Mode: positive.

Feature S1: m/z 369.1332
369.1330:3[C21H21O6+ (precursor)] 299.1274:1 286.1152:6 285.1118:27[C17H17O4+] 259.0962:2 254.0890:2 253.0857:11[C16H13O3+] 245.0806:6[C14H13O4+] 225.0908:3 221.0595:2 219.0650:4[C12H11O4+] 213.0546:2 203.0705:2 178.0580:11 177.0547:100[C10H9O3+ feruloyl acylium] 176.0789:1 175.0755:12[C11H11O2+] 162.0626:2 161.0596:21[C10H9O2+] 152.0786:1 151.0754:11[C9H11O2+] 151.0390:5[C8H7O3+] 146.0317:3 145.0285:32[C9H5O2+] 143.0493:1 137.0599:6[C8H9O2+] 136.0521:3 117.0335:2 68.9974:1
-> Likely curcumin, COc1cc(C=CC(=O)CC(=O)C=Cc2ccc(O)c(OC)c2)ccc1O (C21H20O6, [M+H]+). Estimated probability 0.87. tR 279 s.
Structure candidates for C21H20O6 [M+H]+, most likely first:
- 87% curcumin, COc1cc(C=CC(=O)CC(=O)C=Cc2ccc(O)c(OC)c2)ccc1O
- 13% something else

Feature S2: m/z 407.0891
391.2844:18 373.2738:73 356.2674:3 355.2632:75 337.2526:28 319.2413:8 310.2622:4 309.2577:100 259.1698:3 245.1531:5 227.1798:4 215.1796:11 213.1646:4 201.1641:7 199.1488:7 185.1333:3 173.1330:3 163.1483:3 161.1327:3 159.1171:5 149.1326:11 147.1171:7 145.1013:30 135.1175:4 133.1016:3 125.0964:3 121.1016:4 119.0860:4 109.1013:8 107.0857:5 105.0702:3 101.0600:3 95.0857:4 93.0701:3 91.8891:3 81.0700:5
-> Best ion formula, uncertain: C21H20KO6+. Another ion of the same compound would help confirm this. Much of the strong signal is not assigned to this ion. tR 282 s.

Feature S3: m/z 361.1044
361.1045:100[C20H18NaO5+ (precursor)] 251.0311:33[C13H8NaO4+] 229.1432:33 226.9515:9 165.1280:9 163.0756:9[C10H11O2+] 158.9643:26 155.1614:7 153.0549:10[C8H9O3+] 147.1171:12 137.0965:7[C9H13O+] 126.9990:8 125.0600:34[C7H9O2+] 123.1170:13 123.0806:12[C8H11O+] 119.0858:9[C9H11+] 115.0757:10[C6H11O2+] 114.9050:6 113.0597:8[C6H9O2+] 111.0807:8[C7H11O+] 109.1014:7[C8H13+] 107.1085:6 101.0598:21[C5H9O2+] 99.0441:30[C5H7O2+] 97.1012:7 97.0649:28[C6H9O+] 95.0855:16[C7H11+] 93.0698:7[C7H9+] 90.9766:53 89.0600:6 83.0488:6[C5H7O+] 81.0700:14[C6H9+] 69.0701:11[C5H9+] 67.0546:14[C5H7+] 60.9847:6 55.0548:7[C4H7+]
-> Best ion formula, uncertain: C20H18NaO5+. This scan alone may not settle the call. Estimated probability 0.77. tR 282 s.
